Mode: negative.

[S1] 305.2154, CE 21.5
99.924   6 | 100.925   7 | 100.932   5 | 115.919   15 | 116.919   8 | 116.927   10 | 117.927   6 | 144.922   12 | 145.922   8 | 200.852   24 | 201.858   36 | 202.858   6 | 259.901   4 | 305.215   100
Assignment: Ion formula probably C16H33O3S-. The spectrum may be mixed. Retention 147 s.

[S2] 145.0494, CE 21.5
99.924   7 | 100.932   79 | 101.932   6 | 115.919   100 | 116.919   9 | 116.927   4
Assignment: Reads as inorganic or metal-containing ion. The spectrum may be mixed. Retention 148 s.

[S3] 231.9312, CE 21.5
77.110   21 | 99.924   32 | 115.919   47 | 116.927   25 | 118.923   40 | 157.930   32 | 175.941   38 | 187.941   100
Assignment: Reads as inorganic or metal-containing ion. Retention 148 s.

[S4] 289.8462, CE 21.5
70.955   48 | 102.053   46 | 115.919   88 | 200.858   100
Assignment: Reads as inorganic or metal-containing ion. Retention 149 s.

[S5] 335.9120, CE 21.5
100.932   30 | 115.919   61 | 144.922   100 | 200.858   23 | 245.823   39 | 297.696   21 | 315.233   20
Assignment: Reads as inorganic or metal-containing ion. Retention 149 s.

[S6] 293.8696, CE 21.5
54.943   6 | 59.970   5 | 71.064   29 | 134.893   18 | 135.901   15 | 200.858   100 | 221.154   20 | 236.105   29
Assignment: Reads as inorganic or metal-containing ion. Retention 149 s.

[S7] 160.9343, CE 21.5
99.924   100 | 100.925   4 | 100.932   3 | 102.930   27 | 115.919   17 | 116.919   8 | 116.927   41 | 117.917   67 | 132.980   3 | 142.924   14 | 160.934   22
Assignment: Reads as inorganic or metal-containing ion. The spectrum may be mixed. Retention 149 s.

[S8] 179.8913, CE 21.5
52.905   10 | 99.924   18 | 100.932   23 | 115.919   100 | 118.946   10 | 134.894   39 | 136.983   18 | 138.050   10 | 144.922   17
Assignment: Reads as inorganic or metal-containing ion. Retention 149 s.

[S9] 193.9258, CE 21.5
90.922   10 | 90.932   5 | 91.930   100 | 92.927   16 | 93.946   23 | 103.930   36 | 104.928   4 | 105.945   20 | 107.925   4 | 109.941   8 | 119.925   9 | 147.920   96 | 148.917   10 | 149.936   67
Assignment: Reads as inorganic or metal-containing ion. Retention 150 s.

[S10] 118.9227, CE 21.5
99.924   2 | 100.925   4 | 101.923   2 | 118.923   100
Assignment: Reads as inorganic or metal-containing ion. Retention 151 s.

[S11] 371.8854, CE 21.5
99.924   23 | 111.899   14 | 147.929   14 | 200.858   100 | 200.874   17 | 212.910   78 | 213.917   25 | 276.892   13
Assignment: Reads as inorganic or metal-containing ion. Retention 151 s.

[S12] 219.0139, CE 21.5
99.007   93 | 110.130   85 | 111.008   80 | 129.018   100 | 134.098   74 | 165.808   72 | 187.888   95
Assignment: Ion formula probably C7H7O8-. This scan alone may not settle the call. Retention 152 s.

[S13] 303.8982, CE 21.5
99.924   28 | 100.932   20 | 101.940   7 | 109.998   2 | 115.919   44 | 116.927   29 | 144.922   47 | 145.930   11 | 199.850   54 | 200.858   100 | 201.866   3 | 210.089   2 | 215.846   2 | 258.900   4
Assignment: Reads as inorganic or metal-containing ion. Retention 152 s.

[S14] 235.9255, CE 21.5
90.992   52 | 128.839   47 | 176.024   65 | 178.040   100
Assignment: Reads as inorganic or metal-containing ion. This scan alone may not settle the call. Retention 153 s.

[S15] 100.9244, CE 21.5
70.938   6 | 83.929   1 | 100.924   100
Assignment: Reads as inorganic or metal-containing ion. This scan alone may not settle the call. The spectrum may be mixed. Retention 154 s.

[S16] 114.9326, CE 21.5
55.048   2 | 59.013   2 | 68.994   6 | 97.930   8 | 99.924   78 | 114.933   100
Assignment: Reads as inorganic or metal-containing ion. This scan alone may not settle the call. Retention 154 s.

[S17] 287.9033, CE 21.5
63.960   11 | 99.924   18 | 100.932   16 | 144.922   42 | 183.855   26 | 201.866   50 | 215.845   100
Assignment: Reads as inorganic or metal-containing ion. Retention 154 s.

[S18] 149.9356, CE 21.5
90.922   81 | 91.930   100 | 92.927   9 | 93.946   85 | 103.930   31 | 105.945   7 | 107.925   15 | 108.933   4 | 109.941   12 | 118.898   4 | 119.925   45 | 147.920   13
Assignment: Reads as inorganic or metal-containing ion. Retention 155 s.

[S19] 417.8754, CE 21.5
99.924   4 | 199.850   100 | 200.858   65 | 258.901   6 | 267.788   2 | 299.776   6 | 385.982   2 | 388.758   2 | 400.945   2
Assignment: Reads as inorganic or metal-containing ion. Retention 155 s.

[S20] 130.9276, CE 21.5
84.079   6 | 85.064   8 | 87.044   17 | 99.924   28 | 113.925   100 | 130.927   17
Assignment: Reads as inorganic or metal-containing ion. Retention 155 s.

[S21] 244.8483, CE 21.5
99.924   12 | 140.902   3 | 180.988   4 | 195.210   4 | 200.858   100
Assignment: Reads as inorganic or metal-containing ion. This scan alone may not settle the call. Retention 155 s.

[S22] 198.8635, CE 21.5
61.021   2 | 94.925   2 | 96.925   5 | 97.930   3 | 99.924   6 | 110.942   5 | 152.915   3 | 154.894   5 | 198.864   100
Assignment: Reads as inorganic or metal-containing ion. Retention 155 s.

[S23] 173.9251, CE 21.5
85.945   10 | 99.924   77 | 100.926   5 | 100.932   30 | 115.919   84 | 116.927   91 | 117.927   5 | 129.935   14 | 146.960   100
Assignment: Reads as inorganic or metal-containing ion. Retention 156 s.

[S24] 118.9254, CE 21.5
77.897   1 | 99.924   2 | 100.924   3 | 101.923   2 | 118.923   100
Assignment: Reads as inorganic or metal-containing ion. Retention 156 s.

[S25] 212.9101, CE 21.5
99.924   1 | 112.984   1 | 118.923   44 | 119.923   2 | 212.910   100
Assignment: Reads as inorganic or metal-containing ion. Retention 157 s.

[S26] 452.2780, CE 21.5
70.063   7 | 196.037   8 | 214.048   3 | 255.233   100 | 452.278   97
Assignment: Likely the lipid LPE 16:0 (C21H44NO7P, [M-H]-). Retention 157 s.
Peaks: m/z 452.278 precursor; m/z 255.233 C16H31O2- (loss of C5H12NO5P); m/z 196.037 C5H11NO5P-

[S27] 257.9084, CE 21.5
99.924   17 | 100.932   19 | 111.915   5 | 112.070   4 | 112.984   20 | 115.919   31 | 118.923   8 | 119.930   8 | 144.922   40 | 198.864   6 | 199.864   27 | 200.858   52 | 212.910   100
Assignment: Reads as inorganic or metal-containing ion. Retention 157 s.

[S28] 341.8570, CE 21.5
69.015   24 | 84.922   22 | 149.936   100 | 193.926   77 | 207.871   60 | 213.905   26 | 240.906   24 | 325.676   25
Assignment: Reads as inorganic or metal-containing ion. This scan alone may not settle the call. Retention 157 s.

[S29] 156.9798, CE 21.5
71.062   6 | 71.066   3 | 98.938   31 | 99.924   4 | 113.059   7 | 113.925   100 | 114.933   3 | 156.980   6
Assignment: Reads as inorganic or metal-containing ion. Retention 158 s.

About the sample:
Source: Solanum lycopersicum
MS platform: Thermo Q Exactive Plus Orbitrap
Study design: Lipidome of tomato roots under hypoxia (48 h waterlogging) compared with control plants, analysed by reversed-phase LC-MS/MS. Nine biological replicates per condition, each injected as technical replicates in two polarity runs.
Sample metadata: strain: Moneymaker; material: roots; treatment: hypoxia (48 h waterlogging); extract: isopropanol/chloroform/methanol lipid extraction; method: C30 reversed phase, negative mode
Data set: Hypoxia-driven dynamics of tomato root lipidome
